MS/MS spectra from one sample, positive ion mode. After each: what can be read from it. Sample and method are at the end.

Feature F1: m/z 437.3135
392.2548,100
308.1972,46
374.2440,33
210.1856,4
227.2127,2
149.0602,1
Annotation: Ion formula probably C23H41N4O4+. Elutes at 10.9 min.
Peak assignments: 392.2548: C21H34N3O4+ (C2H7N lost) | 374.2440: C21H32N3O3+ (C2H9NO lost) | 308.1972: C16H26N3O3+ | 210.1856: C13H24NO+

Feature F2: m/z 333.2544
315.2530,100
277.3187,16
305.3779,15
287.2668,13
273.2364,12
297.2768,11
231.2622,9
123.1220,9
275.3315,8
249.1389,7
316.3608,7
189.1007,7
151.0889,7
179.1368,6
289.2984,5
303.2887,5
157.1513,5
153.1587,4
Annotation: Ion formula probably C20H33N2O2+. This scan alone may not settle the call. Some main peaks are unassigned, so the spectrum may be mixed. Elutes at 10.6 min.

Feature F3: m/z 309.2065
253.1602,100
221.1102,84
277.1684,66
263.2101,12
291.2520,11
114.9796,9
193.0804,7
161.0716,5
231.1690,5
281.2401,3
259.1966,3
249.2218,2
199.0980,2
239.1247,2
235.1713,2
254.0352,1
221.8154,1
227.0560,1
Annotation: The ion is C18H29O4+. This scan alone may not settle the call. Some main peaks are unassigned, so the spectrum may be mixed. Elutes at 11.4 min.

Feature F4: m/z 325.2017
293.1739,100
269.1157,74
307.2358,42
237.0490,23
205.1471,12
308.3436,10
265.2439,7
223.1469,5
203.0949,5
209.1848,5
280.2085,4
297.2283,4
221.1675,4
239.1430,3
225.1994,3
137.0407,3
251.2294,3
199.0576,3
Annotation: Ion formula probably C18H29O5+. This scan alone may not settle the call. Some main peaks are unassigned, so the spectrum may be mixed. Elutes at 10.6 min.

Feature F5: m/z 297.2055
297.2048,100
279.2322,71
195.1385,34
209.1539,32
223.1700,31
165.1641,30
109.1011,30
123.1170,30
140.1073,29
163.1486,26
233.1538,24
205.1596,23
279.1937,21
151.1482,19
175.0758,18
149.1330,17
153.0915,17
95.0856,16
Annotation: Mass differences fit C5H8O4 to 165.1641, C6H10O4 to 151.1482. By mass alone: 165.1641 C12H21+, 163.1486 C12H19+, 151.1482 C11H19+, 149.1330 C11H17+, 123.1170 C9H15+, 109.1011 C8H13+, 95.0856 C7H11+. Formula: undetermined. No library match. Elutes at 11.6 min.

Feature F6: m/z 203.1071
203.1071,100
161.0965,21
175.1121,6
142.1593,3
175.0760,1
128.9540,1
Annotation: Ion formula probably C13H15O2+. Elutes at 11.8 min.
Peak assignments: 203.1071: C13H15O2+ precursor | 175.1121: C12H15O+ (CO lost) | 161.0965: C11H13O+ (C2H2O lost)

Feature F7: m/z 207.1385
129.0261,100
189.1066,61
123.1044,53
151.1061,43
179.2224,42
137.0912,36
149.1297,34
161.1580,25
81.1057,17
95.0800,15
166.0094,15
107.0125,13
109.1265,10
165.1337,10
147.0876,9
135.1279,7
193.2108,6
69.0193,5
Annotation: Ion formula probably C13H19O2+. This scan alone may not settle the call. Some main peaks are unassigned, so the spectrum may be mixed. Elutes at 11.0 min.

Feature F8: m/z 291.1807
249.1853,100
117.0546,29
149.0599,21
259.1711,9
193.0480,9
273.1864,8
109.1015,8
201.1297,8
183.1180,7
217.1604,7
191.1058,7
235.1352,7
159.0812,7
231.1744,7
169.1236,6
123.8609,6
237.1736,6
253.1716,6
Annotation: Ion formula probably C14H27O6+. Another ion of the same compound would help confirm this. Elutes at 11.1 min.

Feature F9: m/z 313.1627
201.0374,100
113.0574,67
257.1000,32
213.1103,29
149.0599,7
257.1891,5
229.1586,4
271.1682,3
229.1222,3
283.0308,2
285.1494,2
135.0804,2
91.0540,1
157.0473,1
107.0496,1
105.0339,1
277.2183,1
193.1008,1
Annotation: Ion C14H26NaO6+, likely [M+Na]+ of C14H26O6; structure open. Elutes at 11.2 min.
Chance of each structure for C14H26O6 [M+Na]+: CC(C)(C)OC(=O)OCCCCOC(=O)OC(C)(C)C (in silico), p=0.14 | none of these, p=0.86
Peak assignments: 257.1000: C10H18NaO6+ (C4H8 lost) | 213.1103: C9H18NaO4+ | 201.0374: C6H10NaO6+ | 149.0599: C9H9O2+ | 113.0574: C4H10NaO2+

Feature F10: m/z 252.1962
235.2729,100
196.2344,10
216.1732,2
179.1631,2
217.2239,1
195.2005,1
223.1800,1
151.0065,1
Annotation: Ion formula probably C15H26NO2+. Some main peaks are unassigned, so the spectrum may be mixed. Elutes at 11.5 min.

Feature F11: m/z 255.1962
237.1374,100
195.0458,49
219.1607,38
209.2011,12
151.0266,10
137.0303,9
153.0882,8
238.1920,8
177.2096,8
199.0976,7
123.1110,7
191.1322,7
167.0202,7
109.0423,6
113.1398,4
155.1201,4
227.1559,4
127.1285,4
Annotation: The ion is C15H27O3+. This scan alone may not settle the call. Some main peaks are unassigned, so the spectrum may be mixed. Elutes at 11.7 min.

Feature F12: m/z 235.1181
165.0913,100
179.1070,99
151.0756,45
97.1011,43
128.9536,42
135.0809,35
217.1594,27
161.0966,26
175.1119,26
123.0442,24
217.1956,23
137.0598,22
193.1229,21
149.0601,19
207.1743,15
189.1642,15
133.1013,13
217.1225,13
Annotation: By mass alone: 97.1011 C7H13+. Formula: undetermined. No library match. Elutes at 11.2 min.

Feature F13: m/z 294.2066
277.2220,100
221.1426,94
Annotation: Ion formula probably C17H28NO3+. Some main peaks are unassigned, so the spectrum may be mixed. Elutes at 11.2 min.

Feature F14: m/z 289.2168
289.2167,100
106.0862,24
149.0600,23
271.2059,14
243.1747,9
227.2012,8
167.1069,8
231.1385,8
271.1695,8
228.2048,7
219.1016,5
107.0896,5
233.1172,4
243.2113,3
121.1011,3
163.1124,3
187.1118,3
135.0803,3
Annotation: The ion is C19H29O2+. Elutes at 11.4 min.
Peak assignments: 289.2167: C19H29O2+ precursor | 271.2059: C19H27O+ (H2O lost) | 243.2113: C18H27+ (CH2O2 lost) | 243.1747: C17H23O+ (C2H6O lost) | 231.1385: C15H19O2+ (C4H10 lost) | 187.1118: C13H15O+ | 167.1069: C10H15O2+ | 163.1124: C11H15O+ | 149.0600: C9H9O2+ | 135.0803: C9H11O+ | 121.1011: C9H13+

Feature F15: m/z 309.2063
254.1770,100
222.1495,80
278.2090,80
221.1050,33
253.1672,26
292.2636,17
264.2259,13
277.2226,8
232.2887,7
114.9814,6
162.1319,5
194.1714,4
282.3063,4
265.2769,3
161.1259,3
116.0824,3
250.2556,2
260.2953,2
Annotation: The ion is C18H29O4+. This scan alone may not settle the call. Some main peaks are unassigned, so the spectrum may be mixed. Elutes at 10.8 min.

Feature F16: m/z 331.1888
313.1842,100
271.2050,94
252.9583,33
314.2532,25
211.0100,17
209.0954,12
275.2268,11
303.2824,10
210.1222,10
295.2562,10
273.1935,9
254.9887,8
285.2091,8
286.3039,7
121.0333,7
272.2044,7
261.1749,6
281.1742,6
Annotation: Ion formula probably C18H28NaO4+. Some main peaks are unassigned, so the spectrum may be mixed. Elutes at 11.3 min.

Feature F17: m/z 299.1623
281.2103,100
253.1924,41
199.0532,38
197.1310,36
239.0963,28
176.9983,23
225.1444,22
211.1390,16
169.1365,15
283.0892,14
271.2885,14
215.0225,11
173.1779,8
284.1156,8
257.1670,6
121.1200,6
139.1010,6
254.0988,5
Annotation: Ion formula probably C17H24NaO3+. This scan alone may not settle the call. Some main peaks are unassigned, so the spectrum may be mixed. Elutes at 11.4 min.

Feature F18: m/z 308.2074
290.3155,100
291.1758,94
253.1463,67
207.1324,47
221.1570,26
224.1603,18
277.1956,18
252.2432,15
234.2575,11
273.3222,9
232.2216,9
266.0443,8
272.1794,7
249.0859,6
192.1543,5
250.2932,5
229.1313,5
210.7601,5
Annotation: Ion formula probably C14H30NO6+. Another ion of the same compound would help confirm this. Some main peaks are unassigned, so the spectrum may be mixed. Elutes at 11.5 min.

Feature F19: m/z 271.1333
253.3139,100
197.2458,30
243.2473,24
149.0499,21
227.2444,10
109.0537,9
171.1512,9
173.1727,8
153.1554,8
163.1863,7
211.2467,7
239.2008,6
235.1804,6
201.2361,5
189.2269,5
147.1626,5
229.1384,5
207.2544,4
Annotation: The ion is C17H19O3+. This scan alone may not settle the call. Some main peaks are unassigned, so the spectrum may be mixed. Elutes at 10.7 min.

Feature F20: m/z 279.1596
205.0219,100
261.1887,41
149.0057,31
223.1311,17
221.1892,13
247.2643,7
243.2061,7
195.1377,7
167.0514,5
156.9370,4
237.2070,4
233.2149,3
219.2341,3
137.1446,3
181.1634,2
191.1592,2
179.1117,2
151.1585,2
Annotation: The ion is C16H23O4+. This scan alone may not settle the call. Some main peaks are unassigned, so the spectrum may be mixed. Elutes at 11.3 min.

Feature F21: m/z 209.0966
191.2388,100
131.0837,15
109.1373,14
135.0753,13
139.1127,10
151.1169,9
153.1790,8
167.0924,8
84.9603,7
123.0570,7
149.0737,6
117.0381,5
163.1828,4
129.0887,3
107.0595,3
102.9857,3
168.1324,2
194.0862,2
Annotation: The ion is C15H13O+. This scan alone may not settle the call. Some main peaks are unassigned, so the spectrum may be mixed. Elutes at 11.0 min.

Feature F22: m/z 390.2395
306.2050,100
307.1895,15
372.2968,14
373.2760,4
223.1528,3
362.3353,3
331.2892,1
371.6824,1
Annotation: The ion is C21H32N3O4+. This scan alone may not settle the call. Elutes at 11.1 min.

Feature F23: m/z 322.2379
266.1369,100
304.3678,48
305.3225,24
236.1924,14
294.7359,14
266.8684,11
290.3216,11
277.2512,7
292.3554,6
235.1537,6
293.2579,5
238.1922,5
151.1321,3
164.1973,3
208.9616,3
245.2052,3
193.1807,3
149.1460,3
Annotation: Ion formula probably C19H32NO3+. Some main peaks are unassigned, so the spectrum may be mixed. Elutes at 10.8 min.

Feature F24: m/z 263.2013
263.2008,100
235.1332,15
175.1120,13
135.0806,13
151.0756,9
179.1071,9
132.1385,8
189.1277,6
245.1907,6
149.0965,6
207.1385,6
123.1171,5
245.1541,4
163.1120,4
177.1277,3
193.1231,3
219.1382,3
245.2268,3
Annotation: Ion formula probably C17H27O2+. Elutes at 10.9 min.
Peak assignments: 263.2008: C17H27O2+ precursor | 245.1907: C17H25O+ (H2O lost) | 219.1382: C14H19O2+ (C3H8 lost) | 207.1385: C13H19O2+ (C4H8 lost) | 193.1231: C12H17O2+ (C5H10 lost) | 189.1277: C13H17O+ (C4H10O lost) | 179.1071: C11H15O2+ (C6H12 lost) | 177.1277: C12H17O+ (C5H10O lost) | 175.1120: C12H15O+ (C5H12O lost) | 163.1120: C11H15O+ | 151.0756: C9H11O2+ | 149.0965: C10H13O+ | 135.0806: C9H11O+ | 123.1171: C9H15+

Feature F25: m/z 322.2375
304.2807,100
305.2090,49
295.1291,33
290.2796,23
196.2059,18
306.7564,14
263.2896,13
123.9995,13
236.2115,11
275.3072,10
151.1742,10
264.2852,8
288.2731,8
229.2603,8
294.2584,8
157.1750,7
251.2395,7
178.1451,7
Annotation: Ion formula probably C19H32NO3+. Some main peaks are unassigned, so the spectrum may be mixed. Elutes at 11.8 min.

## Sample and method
Organism or sample type: Homo sapiens
Acquired on: LTQ Orbitrap Velos
Preparation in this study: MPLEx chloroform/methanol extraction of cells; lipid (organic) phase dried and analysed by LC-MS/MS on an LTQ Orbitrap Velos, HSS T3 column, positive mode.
Material: primary lung fibroblasts
Time: 12 h
Method: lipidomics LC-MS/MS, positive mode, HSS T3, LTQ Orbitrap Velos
Treatment: mock infection (no virus)
Title: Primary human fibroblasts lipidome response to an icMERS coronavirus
